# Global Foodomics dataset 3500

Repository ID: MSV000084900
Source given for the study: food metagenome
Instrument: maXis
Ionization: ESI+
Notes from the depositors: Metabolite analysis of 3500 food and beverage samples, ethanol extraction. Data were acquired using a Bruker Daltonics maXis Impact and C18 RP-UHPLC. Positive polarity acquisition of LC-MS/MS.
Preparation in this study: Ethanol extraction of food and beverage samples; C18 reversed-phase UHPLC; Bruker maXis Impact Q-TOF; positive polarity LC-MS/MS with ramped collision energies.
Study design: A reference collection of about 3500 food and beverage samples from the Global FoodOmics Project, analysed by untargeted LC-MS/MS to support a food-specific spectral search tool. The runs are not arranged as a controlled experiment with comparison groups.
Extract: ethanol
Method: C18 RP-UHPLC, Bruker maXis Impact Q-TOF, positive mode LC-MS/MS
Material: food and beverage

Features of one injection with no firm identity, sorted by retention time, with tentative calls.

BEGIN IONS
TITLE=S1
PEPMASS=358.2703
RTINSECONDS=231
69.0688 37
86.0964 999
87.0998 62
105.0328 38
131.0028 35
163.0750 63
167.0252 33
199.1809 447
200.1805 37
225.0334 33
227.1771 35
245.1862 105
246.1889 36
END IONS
Likely formula C18H35N3O4 ([M+H]+, ion C18H36N3O4+). Estimated probability 0.97.
Fragment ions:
86.0964 C5H12N+
163.0750 C10H11O2+
199.1809 C11H23N2O+
245.1862 C12H25N2O3+
Chance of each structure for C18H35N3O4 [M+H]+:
Leu-leu-leu, CC(C)CC(N)C(=O)NC(CC(C)C)C(=O)NC(CC(C)C)C(=O)O (0.15)
Ile-Ile-Ile, CCC(C)C(N)C(=O)NC(C(=O)NC(C(=O)O)C(C)CC)C(C)CC (0.04)
something else (0.81)

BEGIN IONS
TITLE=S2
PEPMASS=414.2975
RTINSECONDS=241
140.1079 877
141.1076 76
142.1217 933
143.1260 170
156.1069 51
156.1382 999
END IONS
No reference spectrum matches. Ranked ion formulas (unconfirmed): C19H45NO6P+ (82% of fragment height). If C19H45NO6P+: fragment formulas: 156.1382 C9H18NO+, 142.1217 C8H16NO+, 140.1079 C8H14NO+.

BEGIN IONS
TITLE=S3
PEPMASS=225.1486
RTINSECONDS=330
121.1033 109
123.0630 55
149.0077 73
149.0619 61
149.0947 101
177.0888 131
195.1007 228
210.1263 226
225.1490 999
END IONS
Tentative composition C13H21O3+. The call may need more than this one scan.

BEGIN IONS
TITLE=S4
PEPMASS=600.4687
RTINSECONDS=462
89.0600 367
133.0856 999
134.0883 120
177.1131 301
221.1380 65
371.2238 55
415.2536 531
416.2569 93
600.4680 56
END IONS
Likely Polidocanol, CCCCCCCCCCCCOCCOCCOCCOCCOCCOCCOCCOCCOCCO or a close isomer (C30H62O10, [M+NH4]+). Class: Organooxygen compounds. Estimated probability 0.73.
Fragment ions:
89.0600 C4H9O2+
133.0856 C6H13O3+
177.1131 C8H17O4+
221.1380 C10H21O5+
415.2536 C18H39O10+
600.4680 C30H66NO10+ (precursor)
Chance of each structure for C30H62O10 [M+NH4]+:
Polidocanol, CCCCCCCCCCCCOCCOCCOCCOCCOCCOCCOCCOCCOCCO (0.73)
something else (0.27)

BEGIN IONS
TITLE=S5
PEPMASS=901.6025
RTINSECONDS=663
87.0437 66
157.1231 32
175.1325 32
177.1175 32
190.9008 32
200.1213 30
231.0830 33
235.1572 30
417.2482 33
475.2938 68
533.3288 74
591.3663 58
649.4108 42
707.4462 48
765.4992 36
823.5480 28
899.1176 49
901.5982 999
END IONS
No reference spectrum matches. No confident formula. Fragments with one fitting formula: 157.1231 C9H17O2+, 87.0437 C4H7O2+.

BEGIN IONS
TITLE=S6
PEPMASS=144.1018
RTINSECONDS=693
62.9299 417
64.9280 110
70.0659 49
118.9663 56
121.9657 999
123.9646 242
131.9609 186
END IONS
Likely inorganic or metal-containing ion. Estimated probability 0.80.

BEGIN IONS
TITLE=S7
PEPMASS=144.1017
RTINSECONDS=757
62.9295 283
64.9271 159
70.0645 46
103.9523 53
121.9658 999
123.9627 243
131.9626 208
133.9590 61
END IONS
Likely inorganic or metal-containing ion. Estimated probability 0.80.

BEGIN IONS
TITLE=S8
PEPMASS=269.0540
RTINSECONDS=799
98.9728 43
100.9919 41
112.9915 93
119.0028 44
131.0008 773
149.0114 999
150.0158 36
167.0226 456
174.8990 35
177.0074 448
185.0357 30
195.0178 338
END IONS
Likely metal adduct ion. Estimated probability 0.70.

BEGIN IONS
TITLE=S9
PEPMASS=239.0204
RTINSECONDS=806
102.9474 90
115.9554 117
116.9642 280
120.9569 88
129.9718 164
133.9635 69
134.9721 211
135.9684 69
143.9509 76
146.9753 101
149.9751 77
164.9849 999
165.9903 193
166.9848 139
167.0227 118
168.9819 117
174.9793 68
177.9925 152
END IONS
Likely inorganic or metal-containing ion. Estimated probability 0.80.

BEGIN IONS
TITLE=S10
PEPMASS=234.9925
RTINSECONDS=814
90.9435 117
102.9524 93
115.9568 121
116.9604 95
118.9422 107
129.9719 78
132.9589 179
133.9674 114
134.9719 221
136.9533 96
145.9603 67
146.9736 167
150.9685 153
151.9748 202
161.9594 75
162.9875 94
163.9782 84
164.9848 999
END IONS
Likely inorganic or metal-containing ion. Estimated probability 0.80.
